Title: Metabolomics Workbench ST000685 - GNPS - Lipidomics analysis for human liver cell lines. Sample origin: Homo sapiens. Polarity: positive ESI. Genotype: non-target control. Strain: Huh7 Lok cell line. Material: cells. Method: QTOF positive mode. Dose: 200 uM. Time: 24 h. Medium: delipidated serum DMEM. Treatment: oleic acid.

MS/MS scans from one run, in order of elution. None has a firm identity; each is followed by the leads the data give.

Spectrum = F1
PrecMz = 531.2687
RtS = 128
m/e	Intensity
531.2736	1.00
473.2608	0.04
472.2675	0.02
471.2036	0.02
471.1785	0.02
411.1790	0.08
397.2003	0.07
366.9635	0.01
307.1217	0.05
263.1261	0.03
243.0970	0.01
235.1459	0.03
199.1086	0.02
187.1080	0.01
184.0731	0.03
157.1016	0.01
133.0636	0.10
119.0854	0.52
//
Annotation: Candidate ion formulas, none certain: C26H40N2NaO8+ 0.09. Small ions: 119.0854 C9H11+.

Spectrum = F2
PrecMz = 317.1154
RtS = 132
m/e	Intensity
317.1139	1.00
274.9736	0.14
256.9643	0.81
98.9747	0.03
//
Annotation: Ion formula probably C14H22O6P+. Possibly formed in the source.

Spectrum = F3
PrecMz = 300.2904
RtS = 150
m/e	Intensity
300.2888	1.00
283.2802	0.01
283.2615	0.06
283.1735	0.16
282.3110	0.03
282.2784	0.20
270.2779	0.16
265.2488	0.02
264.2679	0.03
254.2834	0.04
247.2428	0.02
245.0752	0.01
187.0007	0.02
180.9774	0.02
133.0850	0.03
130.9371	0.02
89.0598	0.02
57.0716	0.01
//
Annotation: Ion C18H38NO2+, likely [M+H]+ of C18H37NO2; structure open. A better scan would help confirm this.
Annotated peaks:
- 247.2428 C18H31+
- 254.2834 C17H36N+
- 264.2679 C18H34N+
- 270.2779 C17H36NO+
- 282.2784 C18H36NO+
- 283.2615 C18H35O2+
- 300.2888 C18H38NO2+ precursor

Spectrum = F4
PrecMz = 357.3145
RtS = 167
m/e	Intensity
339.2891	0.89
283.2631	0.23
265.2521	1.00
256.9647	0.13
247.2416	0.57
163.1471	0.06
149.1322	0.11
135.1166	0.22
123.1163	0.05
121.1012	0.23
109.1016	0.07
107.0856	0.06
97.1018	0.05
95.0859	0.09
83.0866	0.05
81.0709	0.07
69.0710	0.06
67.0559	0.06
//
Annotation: Small ions: 163.1471 C12H19+, 149.1322 C11H17+, 135.1166 C10H15+, 123.1163 C9H15+, 121.1012 C9H13+, 109.1016 C8H13+, 107.0856 C8H11+, 97.1018 C7H13+, 95.0859 C7H11+.

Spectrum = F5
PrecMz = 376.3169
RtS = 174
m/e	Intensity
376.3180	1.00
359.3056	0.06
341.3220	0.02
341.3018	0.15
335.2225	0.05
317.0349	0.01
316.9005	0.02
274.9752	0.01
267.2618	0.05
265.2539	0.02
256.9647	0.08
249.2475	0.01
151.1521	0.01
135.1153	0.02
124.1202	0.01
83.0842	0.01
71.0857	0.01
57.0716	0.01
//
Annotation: Small ions: 83.0842 C6H11+, 71.0857 C5H11+.

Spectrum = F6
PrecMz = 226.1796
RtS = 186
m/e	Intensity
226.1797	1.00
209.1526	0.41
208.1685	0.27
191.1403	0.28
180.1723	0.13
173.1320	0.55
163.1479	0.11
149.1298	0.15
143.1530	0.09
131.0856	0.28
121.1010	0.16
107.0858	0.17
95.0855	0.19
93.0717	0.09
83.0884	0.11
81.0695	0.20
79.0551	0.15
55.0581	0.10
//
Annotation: Composition C13H24NO2+; not identified further. A better scan would help confirm this.
Annotated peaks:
- 79.0551 C6H7+
- 81.0695 C6H9+
- 95.0855 C7H11+
- 107.0858 C8H11+
- 121.1010 C9H13+
- 131.0856 C10H11+
- 163.1479 C12H19+
- 173.1320 C13H17+
- 208.1685 C13H22NO+
- 209.1526 C13H21O2+
- 226.1797 C13H24NO2+ precursor

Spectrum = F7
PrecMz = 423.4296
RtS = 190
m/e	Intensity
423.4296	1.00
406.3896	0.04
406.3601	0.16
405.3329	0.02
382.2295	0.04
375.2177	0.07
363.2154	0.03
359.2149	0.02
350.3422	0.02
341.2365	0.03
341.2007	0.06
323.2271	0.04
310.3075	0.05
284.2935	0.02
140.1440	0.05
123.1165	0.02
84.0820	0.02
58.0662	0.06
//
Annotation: Small ions: 140.1440 C9H18N+, 123.1165 C9H15+.

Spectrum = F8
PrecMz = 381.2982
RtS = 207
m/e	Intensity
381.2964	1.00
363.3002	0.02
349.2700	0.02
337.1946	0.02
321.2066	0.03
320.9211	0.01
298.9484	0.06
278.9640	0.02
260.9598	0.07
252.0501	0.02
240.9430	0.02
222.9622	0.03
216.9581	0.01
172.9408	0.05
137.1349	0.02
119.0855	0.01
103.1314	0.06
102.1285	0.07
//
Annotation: Neutral losses: CH4O to 349.2700. Small ions: 119.0855 C9H11+, 102.1285 C6H16N+.

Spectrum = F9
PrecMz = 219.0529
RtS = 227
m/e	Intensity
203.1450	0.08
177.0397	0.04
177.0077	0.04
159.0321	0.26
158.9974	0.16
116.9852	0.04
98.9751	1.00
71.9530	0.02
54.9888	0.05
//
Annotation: Likely metal adduct ion.

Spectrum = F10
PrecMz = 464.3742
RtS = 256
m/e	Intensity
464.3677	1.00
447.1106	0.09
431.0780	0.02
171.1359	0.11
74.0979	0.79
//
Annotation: Ion formula probably C28H50NO4+. A better scan would help confirm this.

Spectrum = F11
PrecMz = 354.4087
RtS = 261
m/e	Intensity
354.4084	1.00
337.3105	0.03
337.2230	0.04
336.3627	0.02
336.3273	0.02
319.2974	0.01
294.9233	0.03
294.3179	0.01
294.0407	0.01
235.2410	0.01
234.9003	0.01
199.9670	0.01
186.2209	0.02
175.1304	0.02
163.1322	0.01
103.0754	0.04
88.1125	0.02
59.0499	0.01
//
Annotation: Ion formula probably C24H52N+. A better scan would help confirm this.

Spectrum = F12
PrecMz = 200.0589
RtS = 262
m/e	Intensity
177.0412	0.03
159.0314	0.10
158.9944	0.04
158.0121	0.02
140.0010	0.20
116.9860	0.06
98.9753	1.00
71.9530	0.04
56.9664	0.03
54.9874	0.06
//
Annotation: Likely calcium adduct ion: CaC7H14NO3+.

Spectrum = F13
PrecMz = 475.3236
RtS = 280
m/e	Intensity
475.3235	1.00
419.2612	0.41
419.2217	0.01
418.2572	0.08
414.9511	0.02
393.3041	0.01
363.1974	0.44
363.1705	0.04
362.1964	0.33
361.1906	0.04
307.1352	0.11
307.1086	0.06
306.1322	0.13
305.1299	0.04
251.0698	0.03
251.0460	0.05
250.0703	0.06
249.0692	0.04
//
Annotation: Ion formula probably C29H46O3P+. The selected precursor is its M+2 isotope peak.

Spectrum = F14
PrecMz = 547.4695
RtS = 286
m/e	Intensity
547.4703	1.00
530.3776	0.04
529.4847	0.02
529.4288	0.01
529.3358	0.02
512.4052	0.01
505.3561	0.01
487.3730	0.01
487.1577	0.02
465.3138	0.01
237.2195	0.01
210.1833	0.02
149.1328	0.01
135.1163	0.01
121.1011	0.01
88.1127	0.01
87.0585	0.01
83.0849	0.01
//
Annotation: Small ions: 149.1328 C11H17+, 135.1163 C10H15+, 121.1011 C9H13+, 88.1127 C5H14N+, 83.0849 C6H11+.

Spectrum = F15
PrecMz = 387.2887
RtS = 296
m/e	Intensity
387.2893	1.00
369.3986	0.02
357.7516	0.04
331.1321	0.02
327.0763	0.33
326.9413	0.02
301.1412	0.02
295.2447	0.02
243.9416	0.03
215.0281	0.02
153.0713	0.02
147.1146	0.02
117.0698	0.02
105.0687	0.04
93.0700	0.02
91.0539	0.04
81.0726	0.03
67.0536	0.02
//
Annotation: Ion formula probably C25H39O3+.

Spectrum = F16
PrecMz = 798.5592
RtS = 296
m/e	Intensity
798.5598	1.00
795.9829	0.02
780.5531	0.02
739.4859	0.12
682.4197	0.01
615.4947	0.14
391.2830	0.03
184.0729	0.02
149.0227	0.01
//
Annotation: Likely the lipid PC 34:1;O (C42H82NO9P, [M+Na]+).
Annotated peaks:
- 149.0227 C8H5O3+
- 739.4859 C39H73NaO9P+
- 780.5531 C42H80NNaO8P+
- 798.5598 C42H82NNaO9P+ precursor

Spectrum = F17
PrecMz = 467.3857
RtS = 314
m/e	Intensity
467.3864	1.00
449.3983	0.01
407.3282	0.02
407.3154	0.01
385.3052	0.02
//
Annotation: Ion formula probably C30H52NaO2+.
Possible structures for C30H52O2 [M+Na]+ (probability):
- benzyl tricosanoate, CCCCCCCCCCCCCCCCCCCCCCC(=O)OCc1ccccc1 11%
- not listed 89%
Annotated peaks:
- 385.3052 C24H42NaO2+
- 407.3282 C27H44NaO+
- 467.3864 C30H52NaO2+ precursor

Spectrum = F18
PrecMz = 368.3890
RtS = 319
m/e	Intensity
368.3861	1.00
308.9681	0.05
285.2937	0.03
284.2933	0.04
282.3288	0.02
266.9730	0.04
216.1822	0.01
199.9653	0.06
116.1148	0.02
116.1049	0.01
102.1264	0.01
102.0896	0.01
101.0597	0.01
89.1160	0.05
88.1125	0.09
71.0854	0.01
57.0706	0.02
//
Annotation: Ion formula probably C24H50NO+. A better scan would help confirm this.

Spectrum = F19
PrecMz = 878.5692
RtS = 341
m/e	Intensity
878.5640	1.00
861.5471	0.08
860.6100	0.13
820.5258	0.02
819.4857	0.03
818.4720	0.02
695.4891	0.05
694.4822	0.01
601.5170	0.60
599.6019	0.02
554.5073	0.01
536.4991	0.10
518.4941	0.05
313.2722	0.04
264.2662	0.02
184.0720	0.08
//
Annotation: Ion C45H85NO13P+, likely [M+NH4]+ of C45H81O13P; structure open. Class: Glycerophospholipids.
Annotated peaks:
- 184.0720 C5H15NO4P+
- 313.2722 C19H37O3+
- 518.4941 C34H64NO2+
- 536.4991 C34H66NO3+
- 601.5170 C39H69O4+
- 861.5471 C45H82O13P+
- 878.5640 C45H85NO13P+ precursor

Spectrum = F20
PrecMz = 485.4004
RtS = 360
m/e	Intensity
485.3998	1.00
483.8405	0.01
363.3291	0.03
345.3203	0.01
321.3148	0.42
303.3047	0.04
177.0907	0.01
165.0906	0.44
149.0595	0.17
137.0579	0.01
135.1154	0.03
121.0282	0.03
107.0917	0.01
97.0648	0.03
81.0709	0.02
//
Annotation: Ion formula probably C32H53O3+.
Annotated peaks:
- 97.0648 C6H9O+
- 121.0282 C7H5O2+
- 135.1154 C10H15+
- 149.0595 C9H9O2+
- 165.0906 C10H13O2+
- 303.3047 C22H39+
- 321.3148 C22H41O+
- 485.3998 C32H53O3+ precursor

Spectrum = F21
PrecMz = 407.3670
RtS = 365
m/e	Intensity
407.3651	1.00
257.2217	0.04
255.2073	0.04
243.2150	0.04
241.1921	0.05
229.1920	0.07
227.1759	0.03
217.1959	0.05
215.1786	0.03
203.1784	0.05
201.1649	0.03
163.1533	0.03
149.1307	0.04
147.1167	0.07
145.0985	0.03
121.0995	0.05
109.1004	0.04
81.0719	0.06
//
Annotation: Ion formula probably C30H47+. This ion alone may not settle the call.

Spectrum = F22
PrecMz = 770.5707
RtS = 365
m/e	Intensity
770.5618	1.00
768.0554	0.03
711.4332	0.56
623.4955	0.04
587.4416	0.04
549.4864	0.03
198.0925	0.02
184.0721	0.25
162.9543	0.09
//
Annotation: Ion formula probably C43H81NO8P+. A better scan would help confirm this.

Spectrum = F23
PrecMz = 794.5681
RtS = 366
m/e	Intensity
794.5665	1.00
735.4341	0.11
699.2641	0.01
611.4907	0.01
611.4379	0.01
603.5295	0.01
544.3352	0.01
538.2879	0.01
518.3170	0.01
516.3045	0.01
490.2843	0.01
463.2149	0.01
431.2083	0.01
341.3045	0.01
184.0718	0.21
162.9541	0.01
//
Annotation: Ion formula probably C45H81NO8P+. Class: Glycerophospholipids. This ion alone may not settle the call.
Annotated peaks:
- 184.0718 C5H15NO4P+
- 544.3352 C28H51NO7P+
- 603.5295 C39H71O4+
- 611.4379 C35H64O6P+
- 794.5665 C45H81NO8P+ precursor

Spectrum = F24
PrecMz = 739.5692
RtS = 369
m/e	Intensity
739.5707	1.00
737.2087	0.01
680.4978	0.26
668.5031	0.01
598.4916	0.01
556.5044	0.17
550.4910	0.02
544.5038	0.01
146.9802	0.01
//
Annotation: Ion C40H81N2NaO6P+, likely [M+Na]+ of C40H81N2O6P; structure open. Class: Sphingolipids.
Annotated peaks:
- 680.4978 C37H72NNaO6P+
- 739.5707 C40H81N2NaO6P+ precursor

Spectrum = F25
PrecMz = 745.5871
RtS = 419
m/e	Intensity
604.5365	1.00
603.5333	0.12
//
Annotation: Candidate ion formulas, none certain: C41H82N2O7P+ 0.11; C42H81O10+ 0.09.
